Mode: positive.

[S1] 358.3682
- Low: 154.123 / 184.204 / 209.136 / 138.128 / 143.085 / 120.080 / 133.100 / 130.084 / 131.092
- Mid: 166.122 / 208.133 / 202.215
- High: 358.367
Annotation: Best ion formula, uncertain: C22H48NO2+. RT = 4.5 min

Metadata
Organism or sample type: Homo sapiens
Mass spectrometer: maXis
Preparation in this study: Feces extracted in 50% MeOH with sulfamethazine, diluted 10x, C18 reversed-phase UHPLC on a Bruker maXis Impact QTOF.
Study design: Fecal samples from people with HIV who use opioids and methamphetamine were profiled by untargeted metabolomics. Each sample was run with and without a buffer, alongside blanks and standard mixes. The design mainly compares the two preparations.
Method: C18 RP-UHPLC, Bruker maXis Impact
Treatment: no buffer
Extract: 50% methanol
Material: feces
Clinical group: HIV infection with opioid and methamphetamine addiction
Study: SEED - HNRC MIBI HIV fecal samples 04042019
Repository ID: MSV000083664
